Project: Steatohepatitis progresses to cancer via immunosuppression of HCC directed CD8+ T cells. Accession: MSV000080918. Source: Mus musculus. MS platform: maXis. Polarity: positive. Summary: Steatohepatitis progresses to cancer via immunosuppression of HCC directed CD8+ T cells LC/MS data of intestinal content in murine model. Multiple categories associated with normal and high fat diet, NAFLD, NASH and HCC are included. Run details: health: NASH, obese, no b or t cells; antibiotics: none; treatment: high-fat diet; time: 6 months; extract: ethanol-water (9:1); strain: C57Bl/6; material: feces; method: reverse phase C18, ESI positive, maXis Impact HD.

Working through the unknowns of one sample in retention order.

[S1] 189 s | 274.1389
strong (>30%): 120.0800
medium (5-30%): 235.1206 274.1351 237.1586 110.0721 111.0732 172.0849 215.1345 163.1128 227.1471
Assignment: No confident formula. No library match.

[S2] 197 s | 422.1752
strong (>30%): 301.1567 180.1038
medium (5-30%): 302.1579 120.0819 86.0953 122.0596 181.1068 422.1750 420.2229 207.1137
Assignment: Ion formula probably C20H28N3O5S+. Estimated probability 0.62.
Peaks:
  86.0953: C5H12N+
  120.0819: C8H10N+
  122.0596: C7H8NO+
  180.1038: C10H14NO2+
  207.1137: C11H15N2O2+
  422.1750: precursor

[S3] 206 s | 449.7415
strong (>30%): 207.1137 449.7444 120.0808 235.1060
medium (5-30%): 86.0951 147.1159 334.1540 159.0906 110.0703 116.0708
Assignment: By mass alone: 116.0708 C5H10NO2+, 86.0951 C5H12N+. No confident formula. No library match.
